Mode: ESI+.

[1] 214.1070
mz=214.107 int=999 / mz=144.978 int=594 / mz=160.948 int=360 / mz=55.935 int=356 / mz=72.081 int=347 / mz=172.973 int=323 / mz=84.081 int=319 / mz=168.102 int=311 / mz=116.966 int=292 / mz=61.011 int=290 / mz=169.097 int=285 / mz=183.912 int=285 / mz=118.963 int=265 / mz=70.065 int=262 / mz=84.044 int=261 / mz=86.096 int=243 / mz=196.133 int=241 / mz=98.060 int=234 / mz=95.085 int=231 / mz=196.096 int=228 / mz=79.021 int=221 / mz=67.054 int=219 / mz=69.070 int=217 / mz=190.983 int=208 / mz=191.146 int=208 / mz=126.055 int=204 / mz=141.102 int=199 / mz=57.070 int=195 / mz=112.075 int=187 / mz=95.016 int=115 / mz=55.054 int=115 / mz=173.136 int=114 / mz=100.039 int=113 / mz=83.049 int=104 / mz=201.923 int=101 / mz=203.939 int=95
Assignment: Ion C10H16NO4+, likely [M+H]+ of C10H15NO4; structure open. Retention 1.5 min.

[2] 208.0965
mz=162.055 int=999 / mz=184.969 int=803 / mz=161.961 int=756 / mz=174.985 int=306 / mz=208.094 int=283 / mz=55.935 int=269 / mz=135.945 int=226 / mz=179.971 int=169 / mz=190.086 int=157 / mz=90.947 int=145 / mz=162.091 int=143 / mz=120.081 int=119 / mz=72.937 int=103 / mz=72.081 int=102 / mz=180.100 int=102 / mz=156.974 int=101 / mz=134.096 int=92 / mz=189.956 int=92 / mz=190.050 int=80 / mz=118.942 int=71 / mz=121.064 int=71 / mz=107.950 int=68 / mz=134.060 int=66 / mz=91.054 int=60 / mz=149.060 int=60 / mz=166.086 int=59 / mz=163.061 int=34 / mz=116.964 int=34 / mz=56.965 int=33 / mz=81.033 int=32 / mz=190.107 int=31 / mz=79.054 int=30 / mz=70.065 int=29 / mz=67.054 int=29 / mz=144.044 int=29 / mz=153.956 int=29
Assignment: Ion formula probably C11H14NO3+. Much of the strong signal is not assigned to this ion. Retention 1.4 min.

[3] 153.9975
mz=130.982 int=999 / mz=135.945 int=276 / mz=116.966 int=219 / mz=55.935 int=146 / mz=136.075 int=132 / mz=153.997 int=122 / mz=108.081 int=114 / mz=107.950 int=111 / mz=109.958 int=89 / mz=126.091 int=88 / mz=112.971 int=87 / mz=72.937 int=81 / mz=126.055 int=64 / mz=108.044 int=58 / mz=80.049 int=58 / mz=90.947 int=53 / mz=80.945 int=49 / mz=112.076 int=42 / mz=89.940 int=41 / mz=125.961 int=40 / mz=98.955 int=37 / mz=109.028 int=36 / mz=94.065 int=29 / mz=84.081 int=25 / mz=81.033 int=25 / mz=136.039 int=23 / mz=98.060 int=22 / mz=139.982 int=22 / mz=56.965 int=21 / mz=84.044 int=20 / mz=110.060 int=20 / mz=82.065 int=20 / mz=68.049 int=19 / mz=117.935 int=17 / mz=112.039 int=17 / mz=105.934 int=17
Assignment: No formula scored well. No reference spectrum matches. Retention 1.4 min.

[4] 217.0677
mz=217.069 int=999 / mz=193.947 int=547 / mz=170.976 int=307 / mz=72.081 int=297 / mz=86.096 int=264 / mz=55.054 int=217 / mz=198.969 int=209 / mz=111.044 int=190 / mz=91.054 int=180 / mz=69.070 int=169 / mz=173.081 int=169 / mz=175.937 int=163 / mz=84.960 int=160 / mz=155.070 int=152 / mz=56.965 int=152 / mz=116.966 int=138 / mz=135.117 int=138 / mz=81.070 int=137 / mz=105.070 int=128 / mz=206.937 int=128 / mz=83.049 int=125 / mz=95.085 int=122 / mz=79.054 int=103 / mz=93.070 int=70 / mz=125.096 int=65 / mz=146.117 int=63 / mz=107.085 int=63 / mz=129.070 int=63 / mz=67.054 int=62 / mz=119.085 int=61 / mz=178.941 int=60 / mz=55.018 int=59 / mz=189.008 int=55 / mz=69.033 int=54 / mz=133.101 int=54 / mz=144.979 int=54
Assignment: Fragments with one fitting formula: 129.070 C10H9+, 119.085 C9H11+, 105.070 C8H9+, 93.070 C7H9+, 91.054 C7H7+, 79.054 C6H7+, 67.054 C5H7+, 55.054 C4H7+, 55.018 C3H3O+. No formula scored well. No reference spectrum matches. Retention 1.4 min.

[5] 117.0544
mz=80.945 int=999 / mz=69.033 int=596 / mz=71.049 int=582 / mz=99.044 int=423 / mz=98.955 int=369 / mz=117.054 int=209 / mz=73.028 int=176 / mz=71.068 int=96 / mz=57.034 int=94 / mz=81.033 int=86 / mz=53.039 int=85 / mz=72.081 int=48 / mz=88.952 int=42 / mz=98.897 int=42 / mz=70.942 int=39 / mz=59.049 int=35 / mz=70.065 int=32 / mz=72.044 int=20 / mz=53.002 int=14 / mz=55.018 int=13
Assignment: Ion formula C5H9O3+; adduct and structure open. (p = 1.00). Retention 1.5 min.
Fragment ions: m/z 117.054 C5H9O3+ precursor; m/z 99.044 C5H7O2+ (H2O lost); m/z 81.033 C5H5O+ (2 H2O lost); m/z 73.028 C3H5O2+ (C2H4O lost); m/z 71.049 C4H7O+ (CH2O2 lost); m/z 69.033 C4H5O+ (CH4O2 lost); m/z 57.034 C3H5O+ (C2H4O2 lost); m/z 53.039 C4H5+ (CH2O2 + H2O lost)

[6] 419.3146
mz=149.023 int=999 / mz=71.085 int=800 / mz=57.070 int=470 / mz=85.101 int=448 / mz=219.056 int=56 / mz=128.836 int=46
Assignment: Ion C26H43O4+, likely [M+H]+ of C26H42O4; structure open. Likely class: Benzene and substituted derivatives. (p = 0.98). Retention 1.4 min.
Candidates for C26H42O4 [M+H]+, with the chance of each: Diisononyl phthalate, CC(C)CCCCCCOC(=O)c1ccccc1C(=O)OCCCCCCC(C)C (30%); Bis(3,5,5-trimethylhexyl) phthalate, CC(CCOC(=O)c1ccccc1C(=O)OCCC(C)CC(C)(C)C)CC(C)(C)C (5%); bis(2,4-dimethylheptyl) benzene-1,2-dicarboxylate, CCCC(C)CC(C)COC(=O)c1ccccc1C(=O)OCC(C)CC(C)CCC (3%); none of these (62%)
Fragment ions: m/z 149.023 C8H5O3+; m/z 85.101 C6H13+; m/z 71.085 C5H11+; m/z 57.070 C4H9+

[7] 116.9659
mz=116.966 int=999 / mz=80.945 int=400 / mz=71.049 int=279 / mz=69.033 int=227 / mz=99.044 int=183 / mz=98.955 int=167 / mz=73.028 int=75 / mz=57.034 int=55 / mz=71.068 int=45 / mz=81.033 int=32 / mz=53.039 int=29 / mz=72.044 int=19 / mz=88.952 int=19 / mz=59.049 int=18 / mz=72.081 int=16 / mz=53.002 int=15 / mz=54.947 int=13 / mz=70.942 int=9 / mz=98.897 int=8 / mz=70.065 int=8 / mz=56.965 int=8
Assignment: Losses from the precursor: H2O to 98.955, 2 H2O to 80.945. No formula scored well. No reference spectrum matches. Retention 1.5 min.

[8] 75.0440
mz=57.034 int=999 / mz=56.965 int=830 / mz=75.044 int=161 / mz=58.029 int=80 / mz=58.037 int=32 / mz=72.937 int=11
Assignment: Ion C3H7O2+, likely [M+H]+ of C3H6O2; structure open. (p = 0.97). Retention 1.4 min.
Candidates, with the chance of each: propionate, CCC(=O)O as [M+H]+ (21%); Reuterin, O=CCCO as [M+H]+ (13%); Hydroxyacetone, CC(=O)CO as [M+H]+ (11%); Glycerol, OCC(O)CO as [M+H-H2O]+ (5%); none of these (50%)
Fragment ions: m/z 75.044 C3H7O2+ precursor; m/z 57.034 C3H5O+ (H2O lost)

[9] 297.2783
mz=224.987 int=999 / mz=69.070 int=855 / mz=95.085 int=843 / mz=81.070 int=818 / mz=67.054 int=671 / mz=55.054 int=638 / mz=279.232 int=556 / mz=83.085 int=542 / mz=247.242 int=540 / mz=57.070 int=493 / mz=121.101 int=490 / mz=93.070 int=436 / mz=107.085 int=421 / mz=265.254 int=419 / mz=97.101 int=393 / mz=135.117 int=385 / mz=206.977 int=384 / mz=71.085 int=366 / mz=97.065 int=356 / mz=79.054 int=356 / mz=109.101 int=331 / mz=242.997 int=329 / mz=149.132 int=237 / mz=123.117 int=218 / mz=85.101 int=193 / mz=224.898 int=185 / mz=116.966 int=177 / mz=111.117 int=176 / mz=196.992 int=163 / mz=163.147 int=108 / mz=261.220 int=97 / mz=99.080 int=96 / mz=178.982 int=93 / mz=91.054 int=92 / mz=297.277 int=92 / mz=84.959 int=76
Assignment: Ion formula C19H37O2+; adduct and structure open. (p = 0.93). Retention 1.4 min.
Fragment ions: m/z 297.277 C19H37O2+ precursor; m/z 247.242 C18H31+ (CH6O2 lost); m/z 163.147 C12H19+; m/z 149.132 C11H17+; m/z 135.117 C10H15+; m/z 123.117 C9H15+; m/z 121.101 C9H13+; m/z 111.117 C8H15+; m/z 109.101 C8H13+; m/z 107.085 C8H11+; m/z 99.080 C6H11O+; m/z 97.101 C7H13+; m/z 97.065 C6H9O+; m/z 95.085 C7H11+; m/z 93.070 C7H9+; m/z 91.054 C7H7+; m/z 85.101 C6H13+; m/z 83.085 C6H11+; m/z 81.070 C6H9+; m/z 79.054 C6H7+; m/z 71.085 C5H11+; m/z 69.070 C5H9+; m/z 67.054 C5H7+; m/z 57.070 C4H9+; m/z 55.054 C4H7+

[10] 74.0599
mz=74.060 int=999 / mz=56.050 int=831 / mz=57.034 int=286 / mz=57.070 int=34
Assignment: Tentatively Aminoacetone, CC(=O)CN (C3H7NO, [M+H]+). (p = 0.52). Retention 1.4 min.
Candidates for C3H7NO [M+H]+, with the chance of each: Aminoacetone, CC(=O)CN (52%); none of these (48%)
Fragment ions: m/z 74.060 C3H8NO+ precursor; m/z 57.034 C3H5O+ (NH3 lost); m/z 56.050 C3H6N+ (H2O lost)

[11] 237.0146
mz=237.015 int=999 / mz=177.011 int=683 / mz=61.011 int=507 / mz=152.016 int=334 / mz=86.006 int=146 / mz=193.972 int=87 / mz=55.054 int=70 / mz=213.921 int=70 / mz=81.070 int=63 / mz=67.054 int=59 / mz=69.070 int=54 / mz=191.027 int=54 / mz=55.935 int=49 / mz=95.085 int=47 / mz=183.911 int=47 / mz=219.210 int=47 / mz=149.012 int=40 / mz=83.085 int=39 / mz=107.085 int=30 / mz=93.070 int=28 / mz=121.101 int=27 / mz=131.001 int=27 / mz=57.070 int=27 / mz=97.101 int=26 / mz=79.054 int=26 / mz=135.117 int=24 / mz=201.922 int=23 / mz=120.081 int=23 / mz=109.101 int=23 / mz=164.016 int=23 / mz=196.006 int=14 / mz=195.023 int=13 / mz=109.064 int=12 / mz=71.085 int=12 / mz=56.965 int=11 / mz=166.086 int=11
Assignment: Tentatively 2-(4,5-dihydro-1,3-thiazol-2-yl)-1,3-benzothiazol-6-ol, Oc1ccc2nc(C3=NCCS3)sc2c1 (C10H8N2OS2, [M+H]+). Likely class: Benzothiazoles. (p = 0.52). Retention 1.4 min.
Candidates for C10H8N2OS2 [M+H]+, with the chance of each: 2-(4,5-dihydro-1,3-thiazol-2-yl)-1,3-benzothiazol-6-ol, Oc1ccc2nc(C3=NCCS3)sc2c1 (52%); 2-(4,5-dihydro-1,3-thiazol-2-yl)-1,2-benzothiazol-3-one, O=c1c2ccccc2sn1C1=NCCS1 (4%); 2-(4,5-dihydro-1,3-thiazol-2-yl)-1,3-benzothiazol-4-ol, Oc1cccc2sc(C3=NCCS3)nc12 (4%); none of these (40%)
Fragment ions: m/z 237.015 C10H9N2OS2+ precursor; m/z 191.027 C9H7N2OS+ (CH2S lost); m/z 177.011 C8H5N2OS+ (C2H4S lost); m/z 152.016 C7H6NOS+ (C3H3NS lost); m/z 86.006 C3H4NS+; m/z 61.011 C2H5S+

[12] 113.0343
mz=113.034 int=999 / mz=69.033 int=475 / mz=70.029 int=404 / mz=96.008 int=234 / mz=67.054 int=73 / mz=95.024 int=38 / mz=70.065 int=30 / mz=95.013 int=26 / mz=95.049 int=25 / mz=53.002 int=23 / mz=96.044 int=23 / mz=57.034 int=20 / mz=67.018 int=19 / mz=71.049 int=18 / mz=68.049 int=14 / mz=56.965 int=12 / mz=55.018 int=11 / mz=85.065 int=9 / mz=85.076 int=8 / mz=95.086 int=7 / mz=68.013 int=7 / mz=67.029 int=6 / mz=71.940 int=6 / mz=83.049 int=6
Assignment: Ion formula C4H5N2O2+; adduct and structure open. Likely class: Diazines. (p = 1.00). Retention 1.4 min.
Fragment ions: m/z 113.034 C4H5N2O2+ precursor; m/z 96.008 C4H2NO2+ (NH3 lost); m/z 95.024 C4H3N2O+ (H2O lost); m/z 70.029 C3H4NO+ (HNCO lost); m/z 57.034 C3H5O+ (CN2O lost); m/z 53.002 C3HO+ (CH4N2O lost)

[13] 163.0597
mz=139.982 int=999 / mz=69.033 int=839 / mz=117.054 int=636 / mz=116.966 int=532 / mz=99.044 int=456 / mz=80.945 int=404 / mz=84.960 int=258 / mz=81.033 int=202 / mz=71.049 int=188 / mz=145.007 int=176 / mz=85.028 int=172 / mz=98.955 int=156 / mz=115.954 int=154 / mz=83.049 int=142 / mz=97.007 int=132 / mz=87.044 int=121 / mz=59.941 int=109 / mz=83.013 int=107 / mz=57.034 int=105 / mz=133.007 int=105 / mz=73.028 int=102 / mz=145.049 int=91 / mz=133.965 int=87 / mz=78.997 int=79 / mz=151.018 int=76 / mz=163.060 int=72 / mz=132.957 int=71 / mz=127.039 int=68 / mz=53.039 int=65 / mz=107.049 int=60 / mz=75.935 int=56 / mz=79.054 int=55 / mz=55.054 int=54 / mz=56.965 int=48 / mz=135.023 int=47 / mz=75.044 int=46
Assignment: Ion formula C6H11O5+; adduct and structure open. (p = 0.96). Retention 1.4 min.
Fragment ions: m/z 163.060 C6H11O5+ precursor; m/z 145.049 C6H9O4+ (H2O lost); m/z 127.039 C6H7O3+ (2 H2O lost); m/z 117.054 C5H9O3+ (CH2O2 lost); m/z 99.044 C5H7O2+ (CH2O2 + H2O lost); m/z 87.044 C4H7O2+ (C2H4O3 lost); m/z 85.028 C4H5O2+ (C2H6O3 lost); m/z 83.049 C5H7O+ (CH4O4 lost); m/z 83.013 C4H3O2+ (C2H8O3 lost); m/z 81.033 C5H5O+ (CH6O4 lost); m/z 75.044 C3H7O2+ (C3H4O3 lost); m/z 73.028 C3H5O2+ (C3H6O3 lost); m/z 71.049 C4H7O+ (C2H4O4 lost); m/z 69.033 C4H5O+ (C2H6O4 lost); m/z 57.034 C3H5O+; m/z 55.054 C4H7+; m/z 53.039 C4H5+

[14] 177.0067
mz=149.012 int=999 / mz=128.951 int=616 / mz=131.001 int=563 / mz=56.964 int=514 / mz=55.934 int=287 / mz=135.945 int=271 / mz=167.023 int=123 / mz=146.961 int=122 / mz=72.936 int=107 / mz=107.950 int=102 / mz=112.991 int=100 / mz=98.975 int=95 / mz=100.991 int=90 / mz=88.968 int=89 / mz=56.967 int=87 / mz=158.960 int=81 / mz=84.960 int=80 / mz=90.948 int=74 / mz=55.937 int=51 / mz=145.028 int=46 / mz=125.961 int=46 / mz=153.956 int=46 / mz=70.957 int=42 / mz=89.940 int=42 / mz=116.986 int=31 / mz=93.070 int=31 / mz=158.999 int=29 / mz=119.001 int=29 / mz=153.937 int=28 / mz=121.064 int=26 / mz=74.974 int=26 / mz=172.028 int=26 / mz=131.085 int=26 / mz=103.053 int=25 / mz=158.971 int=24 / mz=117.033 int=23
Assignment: Likely inorganic or metal-containing ion. (p = 0.80). Retention 1.4 min.

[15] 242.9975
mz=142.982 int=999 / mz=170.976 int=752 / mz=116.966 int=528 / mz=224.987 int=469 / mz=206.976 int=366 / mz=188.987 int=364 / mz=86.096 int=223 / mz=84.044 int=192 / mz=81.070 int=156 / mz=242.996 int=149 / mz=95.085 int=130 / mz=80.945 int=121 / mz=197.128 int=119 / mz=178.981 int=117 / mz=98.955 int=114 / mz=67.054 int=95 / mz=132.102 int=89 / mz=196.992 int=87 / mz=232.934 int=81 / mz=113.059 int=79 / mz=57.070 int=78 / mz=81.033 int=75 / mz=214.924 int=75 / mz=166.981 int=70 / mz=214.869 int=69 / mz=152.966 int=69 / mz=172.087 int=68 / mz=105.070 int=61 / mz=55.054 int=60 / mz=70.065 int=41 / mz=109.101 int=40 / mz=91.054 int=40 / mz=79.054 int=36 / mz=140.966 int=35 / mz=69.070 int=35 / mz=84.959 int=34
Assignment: Losses from the precursor: H2O to 224.987, 2 H2O to 206.976, CH2O2 + H2O to 178.981, C6H10O5 to 80.945. Fragments with one fitting formula: 81.033 C5H5O+. No formula scored well. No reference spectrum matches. Retention 1.5 min.

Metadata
Organism: Mus musculus
Acquired on: Q Exactive
Method: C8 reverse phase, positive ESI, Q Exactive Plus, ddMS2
Material: stomach tissue
Project: Mice GIMap Stomach Positive
